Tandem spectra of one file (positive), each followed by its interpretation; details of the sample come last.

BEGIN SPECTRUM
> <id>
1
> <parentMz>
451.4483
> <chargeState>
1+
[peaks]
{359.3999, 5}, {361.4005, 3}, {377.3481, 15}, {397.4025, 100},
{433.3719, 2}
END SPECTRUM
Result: Ranked ion formulas (unconfirmed): C30H59O2+ 0.11. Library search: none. RT = 69.5 min

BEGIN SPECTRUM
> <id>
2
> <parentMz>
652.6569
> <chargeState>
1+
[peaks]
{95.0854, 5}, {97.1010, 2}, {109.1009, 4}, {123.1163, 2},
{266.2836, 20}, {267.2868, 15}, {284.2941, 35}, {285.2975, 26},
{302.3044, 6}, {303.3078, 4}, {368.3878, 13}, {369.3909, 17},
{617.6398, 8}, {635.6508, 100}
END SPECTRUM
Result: Ion formula C42H86NO3+; adduct and structure open. Much of the strong signal is not assigned to this ion. RT = 64.1 min

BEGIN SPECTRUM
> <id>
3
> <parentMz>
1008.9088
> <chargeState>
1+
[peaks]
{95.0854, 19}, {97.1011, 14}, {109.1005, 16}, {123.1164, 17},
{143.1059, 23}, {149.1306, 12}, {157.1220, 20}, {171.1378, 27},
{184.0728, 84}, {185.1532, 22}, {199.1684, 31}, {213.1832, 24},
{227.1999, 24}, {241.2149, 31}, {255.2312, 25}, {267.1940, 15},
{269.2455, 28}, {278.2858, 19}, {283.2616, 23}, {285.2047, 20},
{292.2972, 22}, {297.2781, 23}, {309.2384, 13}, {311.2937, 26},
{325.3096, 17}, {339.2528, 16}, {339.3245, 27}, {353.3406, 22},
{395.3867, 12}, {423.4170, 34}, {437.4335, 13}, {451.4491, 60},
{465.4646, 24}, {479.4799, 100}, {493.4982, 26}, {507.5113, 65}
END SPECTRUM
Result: Low-mass fragments fit 171.1378 C10H19O2+, 157.1220 C9H17O2+, 123.1164 C9H15+, 109.1005 C8H13+, 97.1011 C7H13+, 95.0854 C7H11+. No confident formula. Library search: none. RT = 71.6 min

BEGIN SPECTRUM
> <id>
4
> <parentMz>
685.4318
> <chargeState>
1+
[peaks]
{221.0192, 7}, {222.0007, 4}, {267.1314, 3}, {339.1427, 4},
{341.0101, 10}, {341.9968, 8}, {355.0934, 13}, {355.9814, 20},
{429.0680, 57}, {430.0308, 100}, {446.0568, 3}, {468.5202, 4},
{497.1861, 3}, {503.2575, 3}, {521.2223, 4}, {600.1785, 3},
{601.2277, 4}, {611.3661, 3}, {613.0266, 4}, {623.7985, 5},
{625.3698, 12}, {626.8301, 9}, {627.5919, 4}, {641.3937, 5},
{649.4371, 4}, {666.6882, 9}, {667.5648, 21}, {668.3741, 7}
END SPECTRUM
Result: Ion formula C42H63NaO4P+; adduct and structure open. This ion alone may not settle the call. RT = 81.2 min

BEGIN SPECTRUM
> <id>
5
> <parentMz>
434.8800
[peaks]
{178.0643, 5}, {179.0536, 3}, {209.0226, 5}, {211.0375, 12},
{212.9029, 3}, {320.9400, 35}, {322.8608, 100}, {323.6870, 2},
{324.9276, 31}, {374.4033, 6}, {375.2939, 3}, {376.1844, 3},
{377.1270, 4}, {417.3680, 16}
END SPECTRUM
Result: Likely inorganic or metal-containing ion. This scan alone may not settle the call. Estimated probability 0.78. RT = 80.9 min

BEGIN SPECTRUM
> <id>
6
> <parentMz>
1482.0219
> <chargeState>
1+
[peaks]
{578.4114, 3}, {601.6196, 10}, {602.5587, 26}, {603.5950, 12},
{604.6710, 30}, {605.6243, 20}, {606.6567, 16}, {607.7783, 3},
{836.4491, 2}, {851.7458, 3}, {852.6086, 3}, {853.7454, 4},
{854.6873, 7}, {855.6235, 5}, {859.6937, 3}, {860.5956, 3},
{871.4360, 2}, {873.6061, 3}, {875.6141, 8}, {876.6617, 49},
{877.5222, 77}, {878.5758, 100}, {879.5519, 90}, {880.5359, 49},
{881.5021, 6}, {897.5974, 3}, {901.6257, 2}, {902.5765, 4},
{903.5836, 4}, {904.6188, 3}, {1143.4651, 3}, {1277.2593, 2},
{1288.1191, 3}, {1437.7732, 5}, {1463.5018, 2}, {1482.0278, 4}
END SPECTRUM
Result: Tentative composition C81H150NaO17P2+. What was isolated is the M+2 isotope of that ion. RT = 67.0 min

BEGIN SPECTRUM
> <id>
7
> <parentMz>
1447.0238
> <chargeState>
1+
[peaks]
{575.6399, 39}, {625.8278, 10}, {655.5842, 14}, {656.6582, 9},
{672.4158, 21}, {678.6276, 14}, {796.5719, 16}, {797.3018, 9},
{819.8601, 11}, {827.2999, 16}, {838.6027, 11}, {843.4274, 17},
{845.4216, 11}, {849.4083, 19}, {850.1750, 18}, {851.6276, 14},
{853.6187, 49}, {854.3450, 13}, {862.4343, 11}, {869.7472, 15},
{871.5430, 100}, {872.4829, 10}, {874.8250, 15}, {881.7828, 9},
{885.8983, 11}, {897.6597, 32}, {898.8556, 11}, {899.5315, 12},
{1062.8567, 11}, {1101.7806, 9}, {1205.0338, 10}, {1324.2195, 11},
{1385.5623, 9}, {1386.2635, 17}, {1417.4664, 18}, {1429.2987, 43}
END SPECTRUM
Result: Tentative composition C79H150NO17P2+. This ion alone may not settle the call. Much of the strong signal is not assigned to this ion. RT = 66.7 min

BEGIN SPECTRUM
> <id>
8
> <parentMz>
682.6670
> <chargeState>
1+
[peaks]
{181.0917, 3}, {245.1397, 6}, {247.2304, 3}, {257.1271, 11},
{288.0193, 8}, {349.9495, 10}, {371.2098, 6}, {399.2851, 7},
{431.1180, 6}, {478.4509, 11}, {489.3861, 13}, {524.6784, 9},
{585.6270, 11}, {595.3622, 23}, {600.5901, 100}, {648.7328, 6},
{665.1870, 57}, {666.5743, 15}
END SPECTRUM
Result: Tentative composition C43H88NO4+. RT = 71.3 min

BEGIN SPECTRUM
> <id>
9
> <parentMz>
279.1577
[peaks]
{95.0852, 13} "C7H11+ loss of C9H12O4", {109.1008, 26} "C8H13+ loss of C8H10O4", {121.1006, 18} "C9H13+ loss of C7H10O4", {123.0803, 13} "C8H11O+ loss of C8H12O3",
{123.1087, 8}, {123.1159, 19} "C9H15+ loss of C7H8O4", {133.0991, 9}, {149.0228, 100} "C8H5O3+ loss of C8H18O",
{191.8366, 8}, {223.1676, 9} "C14H23O2+ loss of C2O2", {243.2105, 13}, {244.2113, 14},
{260.2611, 8}, {261.1732, 9}, {261.2198, 35}, {262.2224, 14}
END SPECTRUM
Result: C16H23O4+; most likely C16H22O4 as [M+H]+. No structure assigned. This scan alone may not settle the call. Estimated probability 0.76. RT = 74.2 min

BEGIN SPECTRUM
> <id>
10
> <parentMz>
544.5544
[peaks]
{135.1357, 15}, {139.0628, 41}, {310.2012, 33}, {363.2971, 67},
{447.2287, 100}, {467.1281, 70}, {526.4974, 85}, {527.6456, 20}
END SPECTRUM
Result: Tentative composition C34H72NO3+. What was isolated is the M+2 isotope of that ion. RT = 66.0 min

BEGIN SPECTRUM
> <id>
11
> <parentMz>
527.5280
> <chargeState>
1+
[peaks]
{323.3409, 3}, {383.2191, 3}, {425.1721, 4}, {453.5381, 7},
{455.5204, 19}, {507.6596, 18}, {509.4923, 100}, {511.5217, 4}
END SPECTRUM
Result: Ranked ion formulas (unconfirmed): C36H67N2+ 0.16. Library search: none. RT = 65.9 min

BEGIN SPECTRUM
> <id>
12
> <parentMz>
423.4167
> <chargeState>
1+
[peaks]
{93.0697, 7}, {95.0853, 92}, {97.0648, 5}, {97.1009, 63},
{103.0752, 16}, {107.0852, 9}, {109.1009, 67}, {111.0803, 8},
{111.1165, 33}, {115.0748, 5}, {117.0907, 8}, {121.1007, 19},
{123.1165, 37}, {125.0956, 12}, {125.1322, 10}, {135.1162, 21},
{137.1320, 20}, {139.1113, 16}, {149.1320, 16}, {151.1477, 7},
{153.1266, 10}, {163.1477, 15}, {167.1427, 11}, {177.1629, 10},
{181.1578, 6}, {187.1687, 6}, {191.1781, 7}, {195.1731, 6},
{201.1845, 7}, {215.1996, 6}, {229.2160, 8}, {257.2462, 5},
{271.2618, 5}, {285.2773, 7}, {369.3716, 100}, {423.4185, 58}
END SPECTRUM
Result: Ranked ion formulas (unconfirmed): C28H55O2+ 0.86. Under C28H55O2+: assigned ions: 369.3716 C24H49O2+, 285.2773 C18H37O2+, 271.2618 C17H35O2+, 257.2462 C16H33O2+, 229.2160 C14H29O2+, 215.1996 C13H27O2+, 201.1845 C12H25O2+, 195.1731 C13H23O+, 191.1781 C14H23+, 187.1687 C11H23O2+, 181.1578 C12H21O+, 177.1629 C13H21+, 167.1427 C11H19O+, 163.1477 C12H19+, 153.1266 C10H17O+, 151.1477 C11H19+, 149.1320 C11H17+, 139.1113 C9H15O+, 137.1320 C10H17+, 135.1162 C10H15+, 125.1322 C9H17+, 125.0956 C8H13O+, 123.1165 C9H15+, 121.1007 C9H13+, 117.0907 C6H13O2+, 115.0748 C6H11O2+, 111.1165 C8H15+, 111.0803 C7H11O+, 109.1009 C8H13+, 107.0852 C8H11+, 103.0752 C5H11O2+, 97.1009 C7H13+, 97.0648 C6H9O+, 95.0853 C7H11+, 93.0697 C7H9+. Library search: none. RT = 68.2 min

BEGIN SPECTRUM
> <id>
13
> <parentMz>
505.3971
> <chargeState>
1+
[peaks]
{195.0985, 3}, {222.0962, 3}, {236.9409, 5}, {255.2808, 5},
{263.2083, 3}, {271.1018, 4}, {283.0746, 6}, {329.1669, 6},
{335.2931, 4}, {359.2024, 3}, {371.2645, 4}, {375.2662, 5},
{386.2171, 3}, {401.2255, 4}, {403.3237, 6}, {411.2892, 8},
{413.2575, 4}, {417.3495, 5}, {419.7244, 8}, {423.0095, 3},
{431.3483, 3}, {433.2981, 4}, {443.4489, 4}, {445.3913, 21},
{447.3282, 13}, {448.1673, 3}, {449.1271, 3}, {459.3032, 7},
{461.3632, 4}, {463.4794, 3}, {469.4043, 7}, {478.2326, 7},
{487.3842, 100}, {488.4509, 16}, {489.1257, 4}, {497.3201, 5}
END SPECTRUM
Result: Tentative composition C30H53N2O4+. This scan alone may not settle the call. RT = 78.5 min

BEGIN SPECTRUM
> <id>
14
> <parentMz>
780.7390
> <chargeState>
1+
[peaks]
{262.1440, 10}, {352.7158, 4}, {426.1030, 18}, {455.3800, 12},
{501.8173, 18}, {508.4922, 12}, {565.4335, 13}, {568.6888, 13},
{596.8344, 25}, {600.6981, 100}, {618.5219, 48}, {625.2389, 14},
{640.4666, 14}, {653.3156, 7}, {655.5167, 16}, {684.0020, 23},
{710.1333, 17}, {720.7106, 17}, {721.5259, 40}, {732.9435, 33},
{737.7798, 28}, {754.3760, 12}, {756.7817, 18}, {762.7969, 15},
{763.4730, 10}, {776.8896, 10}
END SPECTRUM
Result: Tentative composition C49H98NO5+. RT = 70.8 min

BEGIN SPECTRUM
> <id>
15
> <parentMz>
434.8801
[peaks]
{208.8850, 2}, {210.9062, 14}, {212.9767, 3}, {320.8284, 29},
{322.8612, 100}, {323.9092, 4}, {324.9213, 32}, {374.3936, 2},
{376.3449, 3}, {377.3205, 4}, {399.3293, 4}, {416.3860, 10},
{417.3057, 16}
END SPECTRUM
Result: Likely inorganic or metal-containing ion. This scan alone may not settle the call. Estimated probability 0.78. RT = 78.2 min

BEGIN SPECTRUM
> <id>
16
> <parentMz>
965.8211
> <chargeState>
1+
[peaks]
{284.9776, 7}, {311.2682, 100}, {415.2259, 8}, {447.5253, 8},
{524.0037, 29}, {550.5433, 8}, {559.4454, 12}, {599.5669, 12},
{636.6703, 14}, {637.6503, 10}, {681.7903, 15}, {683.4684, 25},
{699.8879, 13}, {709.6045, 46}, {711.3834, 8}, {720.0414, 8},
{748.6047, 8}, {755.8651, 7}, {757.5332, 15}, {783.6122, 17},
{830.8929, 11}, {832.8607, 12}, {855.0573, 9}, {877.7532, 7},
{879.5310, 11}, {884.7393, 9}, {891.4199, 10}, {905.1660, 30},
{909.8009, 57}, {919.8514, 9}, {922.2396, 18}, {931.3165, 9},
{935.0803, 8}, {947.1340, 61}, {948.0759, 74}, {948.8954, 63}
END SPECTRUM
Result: Ion formula C61H109N2O6+; adduct and structure open. This ion alone may not settle the call. RT = 71.3 min

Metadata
Source: Mus musculus
Instrument: LTQ Orbitrap Velos
Sample metadata: treatment: wild-type West Nile virus; extract: MPLEx chloroform/methanol, lipid phase; strain: C57BL/6J; time: 4 days; method: LC-MS/MS lipidomics, positive mode, C18 150 mm; material: brain cortex
Title: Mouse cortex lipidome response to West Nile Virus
Keywords: omics, lipidomics, WNV
